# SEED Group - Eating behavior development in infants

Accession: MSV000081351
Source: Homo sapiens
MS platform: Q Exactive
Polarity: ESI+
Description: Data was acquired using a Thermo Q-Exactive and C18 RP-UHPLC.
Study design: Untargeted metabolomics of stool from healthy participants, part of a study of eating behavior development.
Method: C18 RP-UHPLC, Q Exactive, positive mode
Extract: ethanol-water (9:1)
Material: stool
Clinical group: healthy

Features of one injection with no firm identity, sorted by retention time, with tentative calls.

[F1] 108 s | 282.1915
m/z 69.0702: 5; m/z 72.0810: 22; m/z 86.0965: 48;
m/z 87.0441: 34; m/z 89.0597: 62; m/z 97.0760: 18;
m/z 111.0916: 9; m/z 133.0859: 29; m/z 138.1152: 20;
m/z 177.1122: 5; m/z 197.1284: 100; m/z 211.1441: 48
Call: Composition C12H28NO6+; not identified further. Estimated probability 0.94.
Peaks:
- 177.1122: C8H17O4+
- 89.0597: C4H9O2+
- 87.0441: C4H7O2+
- 69.0702: C5H9+

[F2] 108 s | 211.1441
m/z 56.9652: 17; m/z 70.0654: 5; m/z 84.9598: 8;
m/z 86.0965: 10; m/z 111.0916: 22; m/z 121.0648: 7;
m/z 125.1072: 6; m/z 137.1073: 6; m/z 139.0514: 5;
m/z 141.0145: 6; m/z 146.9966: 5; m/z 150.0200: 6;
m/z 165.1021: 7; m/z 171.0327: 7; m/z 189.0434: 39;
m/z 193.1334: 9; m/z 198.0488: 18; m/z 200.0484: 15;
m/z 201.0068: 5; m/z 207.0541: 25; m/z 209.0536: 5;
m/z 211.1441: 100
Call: Composition C11H19N2O2+; not identified further.

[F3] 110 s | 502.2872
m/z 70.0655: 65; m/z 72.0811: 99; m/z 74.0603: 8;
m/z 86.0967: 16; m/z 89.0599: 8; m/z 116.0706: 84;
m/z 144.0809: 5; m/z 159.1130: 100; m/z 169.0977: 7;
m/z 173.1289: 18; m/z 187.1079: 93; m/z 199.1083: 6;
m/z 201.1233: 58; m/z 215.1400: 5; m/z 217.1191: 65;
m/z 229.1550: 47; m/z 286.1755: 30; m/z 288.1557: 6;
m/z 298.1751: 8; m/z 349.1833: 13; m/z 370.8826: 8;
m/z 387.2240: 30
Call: [M+H]+ of C22H39N5O8; a weak lead is CC(C)C(NC(=O)C(N)CO)C(=O)NC(C(=O)NC(C(=O)N1CCCC1C(=O)O)C(C)O)C(C)C or something close to it. Estimated probability 0.51.
Peaks:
- 387.2240: C17H31N4O6+
- 298.1751: C14H24N3O4+
- 288.1557: C12H22N3O5+
- 286.1755: C13H24N3O4+
- 229.1550: C11H21N2O3+
- 217.1191: C9H17N2O4+
- 215.1400: C10H19N2O3+
- 201.1233: C9H17N2O3+
- 199.1083: C9H15N2O3+
- 187.1079: C8H15N2O3+
- 173.1289: C8H17N2O2+
- 169.0977: C8H13N2O2+
- 159.1130: C7H15N2O2+
- 144.0809: C10H10N+
- 116.0706: C5H10NO2+
- 89.0599: C4H9O2+
- 86.0967: C5H12N+
- 74.0603: C3H8NO+
- 72.0811: C4H10N+
- 70.0655: C4H8N+
Possible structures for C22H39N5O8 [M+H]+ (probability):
- 0.15 CC(C)C(NC(=O)C(N)CO)C(=O)NC(C(=O)NC(C(=O)N1CCCC1C(=O)O)C(C)O)C(C)C
- 0.85 something else

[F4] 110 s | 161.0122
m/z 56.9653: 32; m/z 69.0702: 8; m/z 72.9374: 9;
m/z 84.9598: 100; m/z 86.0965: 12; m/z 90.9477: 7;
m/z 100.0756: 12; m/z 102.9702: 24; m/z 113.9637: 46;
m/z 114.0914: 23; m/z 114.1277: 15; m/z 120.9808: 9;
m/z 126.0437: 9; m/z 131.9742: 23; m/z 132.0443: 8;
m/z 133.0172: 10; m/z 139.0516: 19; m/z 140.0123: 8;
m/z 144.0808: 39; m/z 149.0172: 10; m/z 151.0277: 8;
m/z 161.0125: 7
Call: Reads as calcium adduct ion (CaC4H9O4+). Estimated probability 0.72.

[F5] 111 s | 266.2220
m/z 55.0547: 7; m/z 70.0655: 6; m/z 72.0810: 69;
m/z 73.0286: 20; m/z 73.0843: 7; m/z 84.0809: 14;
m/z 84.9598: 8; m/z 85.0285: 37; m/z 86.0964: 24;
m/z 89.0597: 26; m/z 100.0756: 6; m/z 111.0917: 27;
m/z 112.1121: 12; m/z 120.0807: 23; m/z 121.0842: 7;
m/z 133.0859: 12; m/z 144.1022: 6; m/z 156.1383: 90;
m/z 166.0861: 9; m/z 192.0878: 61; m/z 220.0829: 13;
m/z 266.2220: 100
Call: Tentative composition C15H28N3O+. May be an in-source fragment. Estimated probability 0.87.
Peaks:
- 266.2220: precursor
- 156.1383: C9H18NO+
- 120.0807: C8H10N+
- 112.1121: C7H14N+
- 111.0917: C6H11N2+
- 100.0756: C5H10NO+
- 86.0964: C5H12N+
- 84.0809: C5H10N+
- 72.0810: C4H10N+
- 70.0655: C4H8N+
- 55.0547: C4H7+

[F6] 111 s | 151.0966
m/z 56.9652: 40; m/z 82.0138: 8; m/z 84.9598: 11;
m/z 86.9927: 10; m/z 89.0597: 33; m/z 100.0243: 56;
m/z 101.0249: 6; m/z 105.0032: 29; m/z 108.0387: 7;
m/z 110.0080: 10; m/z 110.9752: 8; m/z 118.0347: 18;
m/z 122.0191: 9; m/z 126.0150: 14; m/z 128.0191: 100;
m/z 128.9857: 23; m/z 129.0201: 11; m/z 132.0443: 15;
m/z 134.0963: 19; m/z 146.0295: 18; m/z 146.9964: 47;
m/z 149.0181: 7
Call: Ion C6H15O4+, likely [M+H]+ of C6H14O4; structure open. Much of the strong signal is not assigned to this ion.

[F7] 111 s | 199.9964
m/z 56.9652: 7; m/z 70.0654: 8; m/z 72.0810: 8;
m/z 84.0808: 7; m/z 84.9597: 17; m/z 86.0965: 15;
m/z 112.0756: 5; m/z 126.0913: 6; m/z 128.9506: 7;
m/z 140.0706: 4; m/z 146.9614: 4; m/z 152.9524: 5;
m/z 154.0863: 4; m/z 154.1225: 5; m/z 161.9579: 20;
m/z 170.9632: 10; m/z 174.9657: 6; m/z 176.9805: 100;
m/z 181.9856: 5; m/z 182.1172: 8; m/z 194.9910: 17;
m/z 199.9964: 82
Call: Reads as inorganic or metal-containing ion. Estimated probability 0.80.

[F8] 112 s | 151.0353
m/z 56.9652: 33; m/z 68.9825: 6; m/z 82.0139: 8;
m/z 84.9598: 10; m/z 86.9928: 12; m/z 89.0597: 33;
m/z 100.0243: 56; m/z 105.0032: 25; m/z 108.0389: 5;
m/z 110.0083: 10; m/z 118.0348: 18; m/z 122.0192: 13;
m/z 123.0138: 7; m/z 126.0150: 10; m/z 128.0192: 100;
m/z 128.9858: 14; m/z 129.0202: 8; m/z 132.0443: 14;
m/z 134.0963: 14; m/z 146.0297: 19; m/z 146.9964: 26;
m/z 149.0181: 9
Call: Reads as magnesium adduct ion (MgC5H7N2O2+). Estimated probability 0.79.

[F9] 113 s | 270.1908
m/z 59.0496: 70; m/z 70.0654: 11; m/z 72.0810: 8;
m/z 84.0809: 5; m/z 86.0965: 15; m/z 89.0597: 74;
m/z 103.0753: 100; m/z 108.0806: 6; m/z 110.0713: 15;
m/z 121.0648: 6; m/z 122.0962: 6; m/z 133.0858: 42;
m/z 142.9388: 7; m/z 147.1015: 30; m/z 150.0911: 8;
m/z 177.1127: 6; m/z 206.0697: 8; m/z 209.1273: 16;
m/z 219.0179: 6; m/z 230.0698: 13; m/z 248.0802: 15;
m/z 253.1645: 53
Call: [M+NH4]+ of C11H24O6, probably 2,5,8,11,14-Pentaoxahexadecan-16-ol, COCCOCCOCCOCCOCCO. Estimated probability 0.88.
Peaks:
- 253.1645: C11H25O6+ (NH3 lost)
- 177.1127: C8H17O4+ (C3H11NO2 lost)
- 147.1015: C7H15O3+ from *CCOCCOCCOC
- 121.0648: C8H9O+
- 103.0753: C5H11O2+ from *CCOCCOC
- 89.0597: C4H9O2+
- 59.0496: C3H7O+
Possible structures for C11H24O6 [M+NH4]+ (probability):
- 0.88 2,5,8,11,14-Pentaoxahexadecan-16-ol, COCCOCCOCCOCCOCCO
- 0.12 something else

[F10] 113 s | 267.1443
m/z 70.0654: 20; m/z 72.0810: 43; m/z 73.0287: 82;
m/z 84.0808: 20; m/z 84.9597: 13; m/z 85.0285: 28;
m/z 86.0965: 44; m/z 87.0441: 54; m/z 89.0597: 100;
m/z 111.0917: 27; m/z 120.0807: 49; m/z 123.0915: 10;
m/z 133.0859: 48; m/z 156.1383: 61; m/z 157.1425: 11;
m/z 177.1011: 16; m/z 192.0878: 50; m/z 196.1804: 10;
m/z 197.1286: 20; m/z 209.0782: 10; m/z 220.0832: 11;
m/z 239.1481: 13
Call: Candidate ion formulas, none certain: C12H19N4O3+ 0.09. By mass alone: 156.1383 C9H18NO+, 123.0915 C7H11N2+, 120.0807 C8H10N+, 111.0917 C6H11N2+, 89.0597 C4H9O2+, 87.0441 C4H7O2+, 86.0965 C5H12N+, 84.0808 C5H10N+, 73.0287 C3H5O2+, 72.0810 C4H10N+, 70.0654 C4H8N+. Often a marker: 120.0807 (phenylalanine immonium), 89.0597 (polyethylene glycol unit), 86.0965 (leucine or isoleucine immonium); isomers are possible.

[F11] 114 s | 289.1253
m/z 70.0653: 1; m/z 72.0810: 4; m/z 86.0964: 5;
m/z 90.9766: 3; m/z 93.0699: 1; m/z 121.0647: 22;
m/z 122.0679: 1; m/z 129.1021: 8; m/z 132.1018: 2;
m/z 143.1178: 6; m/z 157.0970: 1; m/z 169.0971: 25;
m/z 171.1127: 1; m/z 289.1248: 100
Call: Candidate ion formulas, none certain: C9H17N6O5+ 0.15. By mass alone: 171.1127 C8H15N2O2+, 169.0971 C8H13N2O2+, 157.0970 C7H13N2O2+, 143.1178 C7H15N2O+, 132.1018 C6H14NO2+, 129.1021 C6H13N2O+, 121.0647 C8H9O+, 93.0699 C7H9+, 86.0964 C5H12N+, 72.0810 C4H10N+. Often a marker: 86.0964 (leucine or isoleucine immonium); isomers are possible.

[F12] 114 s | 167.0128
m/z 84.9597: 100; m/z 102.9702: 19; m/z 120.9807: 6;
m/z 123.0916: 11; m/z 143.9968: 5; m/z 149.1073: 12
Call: Reads as inorganic or metal-containing ion. Estimated probability 0.80.

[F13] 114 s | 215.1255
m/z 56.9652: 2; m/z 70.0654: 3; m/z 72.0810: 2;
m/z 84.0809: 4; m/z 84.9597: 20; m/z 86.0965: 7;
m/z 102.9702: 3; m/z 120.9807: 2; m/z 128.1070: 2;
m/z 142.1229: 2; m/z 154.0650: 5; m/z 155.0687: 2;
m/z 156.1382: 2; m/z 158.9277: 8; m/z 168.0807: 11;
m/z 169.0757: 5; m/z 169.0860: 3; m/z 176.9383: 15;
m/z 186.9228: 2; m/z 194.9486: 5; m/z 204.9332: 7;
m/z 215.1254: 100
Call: Reads as inorganic or metal-containing ion. A better scan would help confirm this. Estimated probability 0.78.

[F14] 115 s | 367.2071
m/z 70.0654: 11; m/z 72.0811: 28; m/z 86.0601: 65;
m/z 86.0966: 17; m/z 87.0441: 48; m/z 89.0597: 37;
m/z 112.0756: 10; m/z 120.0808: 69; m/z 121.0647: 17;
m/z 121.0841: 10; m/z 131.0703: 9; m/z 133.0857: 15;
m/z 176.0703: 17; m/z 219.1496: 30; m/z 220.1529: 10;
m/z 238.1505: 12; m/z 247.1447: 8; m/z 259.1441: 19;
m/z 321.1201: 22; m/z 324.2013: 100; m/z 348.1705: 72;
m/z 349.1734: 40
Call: Tentative composition C18H28N3O5+. The selected precursor is its M+1 isotope peak. Estimated probability 0.59.

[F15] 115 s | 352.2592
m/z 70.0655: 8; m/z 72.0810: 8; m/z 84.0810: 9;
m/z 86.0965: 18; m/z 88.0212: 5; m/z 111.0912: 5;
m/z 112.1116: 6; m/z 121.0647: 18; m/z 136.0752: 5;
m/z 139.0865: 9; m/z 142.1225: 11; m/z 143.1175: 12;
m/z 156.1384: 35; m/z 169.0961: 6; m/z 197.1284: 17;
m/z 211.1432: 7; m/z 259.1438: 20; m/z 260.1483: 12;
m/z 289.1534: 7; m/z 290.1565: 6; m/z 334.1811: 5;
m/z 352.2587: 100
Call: Tentative composition C19H34N3O3+. Estimated probability 0.70.
Peaks:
- 352.2587: precursor
- 211.1432: C11H19N2O2+
- 197.1284: C10H17N2O2+
- 169.0961: C8H13N2O2+
- 156.1384: C9H18NO+
- 143.1175: C7H15N2O+
- 142.1225: C8H16NO+
- 139.0865: C7H11N2O+
- 136.0752: C8H10NO+
- 121.0647: C8H9O+
- 112.1116: C7H14N+
- 111.0912: C6H11N2+
- 86.0965: C5H12N+
- 84.0810: C5H10N+
- 72.0810: C4H10N+
- 70.0655: C4H8N+

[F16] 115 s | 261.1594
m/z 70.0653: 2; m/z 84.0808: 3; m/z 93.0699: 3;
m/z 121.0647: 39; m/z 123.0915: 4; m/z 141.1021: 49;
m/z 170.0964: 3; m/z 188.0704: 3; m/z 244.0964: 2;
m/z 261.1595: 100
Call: Ion C15H21N2O2+, likely [M+H]+ of C15H20N2O2; structure open. Estimated probability 0.75.
Peaks:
- 261.1595: precursor
- 188.0704: C11H10NO2+ (C4H11N lost)
- 170.0964: C12H12N+ (C3H9NO2 lost)
- 141.1021: C7H13N2O+
- 123.0915: C7H11N2+
- 121.0647: C8H9O+
- 93.0699: C7H9+
- 84.0808: C5H10N+
- 70.0653: C4H8N+

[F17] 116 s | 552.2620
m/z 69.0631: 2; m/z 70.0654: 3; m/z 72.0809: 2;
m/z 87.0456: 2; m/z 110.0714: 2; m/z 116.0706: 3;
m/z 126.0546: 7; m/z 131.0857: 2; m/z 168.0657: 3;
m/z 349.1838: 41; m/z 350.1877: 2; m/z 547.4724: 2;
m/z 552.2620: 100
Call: Neutral losses: C8H13NO5 to 349.1838. By mass alone: 168.0657 C8H10NO3+, 131.0857 C10H11+, 116.0706 C5H10NO2+, 70.0654 C4H8N+.

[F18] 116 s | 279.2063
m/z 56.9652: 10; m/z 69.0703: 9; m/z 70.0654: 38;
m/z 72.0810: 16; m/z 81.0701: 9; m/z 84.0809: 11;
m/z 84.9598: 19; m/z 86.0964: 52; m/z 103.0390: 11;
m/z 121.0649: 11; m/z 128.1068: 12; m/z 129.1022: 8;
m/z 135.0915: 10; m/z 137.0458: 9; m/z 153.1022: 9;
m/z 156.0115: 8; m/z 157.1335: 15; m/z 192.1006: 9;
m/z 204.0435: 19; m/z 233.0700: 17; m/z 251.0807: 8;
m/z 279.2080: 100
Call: Tentative composition C16H27N2O2+. Estimated probability 0.72.
Peaks:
- 279.2080: precursor
- 157.1335: C8H17N2O+
- 153.1022: C8H13N2O+
- 135.0915: C8H11N2+
- 129.1022: C6H13N2O+
- 128.1068: C7H14NO+
- 121.0649: C8H9O+
- 86.0964: C5H12N+
- 84.0809: C5H10N+
- 81.0701: C6H9+
- 72.0810: C4H10N+
- 70.0654: C4H8N+
- 69.0703: C5H9+

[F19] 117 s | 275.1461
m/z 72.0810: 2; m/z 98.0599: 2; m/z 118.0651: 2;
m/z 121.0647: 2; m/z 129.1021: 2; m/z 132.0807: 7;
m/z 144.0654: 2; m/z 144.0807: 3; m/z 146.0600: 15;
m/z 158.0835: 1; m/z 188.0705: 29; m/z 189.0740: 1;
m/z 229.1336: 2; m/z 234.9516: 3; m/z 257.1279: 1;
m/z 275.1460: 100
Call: Composition C11H24NaO6+; not identified further. Another ion of the same compound would help confirm this.

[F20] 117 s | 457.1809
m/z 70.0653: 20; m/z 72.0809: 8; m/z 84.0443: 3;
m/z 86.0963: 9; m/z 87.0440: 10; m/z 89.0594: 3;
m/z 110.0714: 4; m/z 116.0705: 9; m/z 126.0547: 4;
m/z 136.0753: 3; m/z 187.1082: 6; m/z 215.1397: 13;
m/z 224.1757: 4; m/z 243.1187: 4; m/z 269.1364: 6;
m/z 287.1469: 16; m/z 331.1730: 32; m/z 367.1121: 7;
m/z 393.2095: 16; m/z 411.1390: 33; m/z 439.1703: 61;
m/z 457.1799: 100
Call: Neutral losses: H2O to 439.1703, C2H6O to 411.1390. By mass alone: 116.0705 C5H10NO2+, 110.0714 C5H8N3+, 89.0594 C4H9O2+, 87.0440 C4H7O2+, 86.0963 C5H12N+, 84.0443 C4H6NO+, 72.0809 C4H10N+, 70.0653 C4H8N+. Often a marker: 86.0963 (leucine or isoleucine immonium), 70.0653 (proline immonium); isomers are possible.

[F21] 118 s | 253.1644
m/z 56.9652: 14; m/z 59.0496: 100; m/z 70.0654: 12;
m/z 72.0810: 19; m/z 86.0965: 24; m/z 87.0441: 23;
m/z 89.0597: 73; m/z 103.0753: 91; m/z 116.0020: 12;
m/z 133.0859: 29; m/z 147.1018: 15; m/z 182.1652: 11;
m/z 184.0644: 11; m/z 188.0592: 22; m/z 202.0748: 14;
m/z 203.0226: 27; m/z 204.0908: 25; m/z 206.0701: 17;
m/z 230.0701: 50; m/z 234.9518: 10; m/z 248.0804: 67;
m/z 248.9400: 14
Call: By mass alone: 147.1018 C7H15O3+, 103.0753 C5H11O2+, 89.0597 C4H9O2+, 86.0965 C5H12N+, 72.0810 C4H10N+, 70.0654 C4H8N+, 59.0496 C3H7O+. Often a marker: 89.0597 (polyethylene glycol unit), 86.0965 (leucine or isoleucine immonium); isomers are possible.

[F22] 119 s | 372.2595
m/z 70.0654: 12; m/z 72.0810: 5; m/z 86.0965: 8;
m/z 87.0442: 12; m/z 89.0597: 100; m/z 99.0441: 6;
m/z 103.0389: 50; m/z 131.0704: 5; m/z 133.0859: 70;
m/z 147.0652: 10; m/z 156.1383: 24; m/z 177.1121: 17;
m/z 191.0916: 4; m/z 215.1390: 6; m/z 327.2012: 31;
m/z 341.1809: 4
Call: Tentative composition C16H38NO8+. Estimated probability 0.83.
Peaks:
- 327.2012: C14H31O8+ (C2H7N lost)
- 191.0916: C8H15O5+
- 177.1121: C8H17O4+
- 156.1383: C9H18NO+
- 147.0652: C6H11O4+
- 131.0704: C6H11O3+
- 103.0389: C4H7O3+
- 99.0441: C5H7O2+
- 89.0597: C4H9O2+
- 87.0442: C4H7O2+
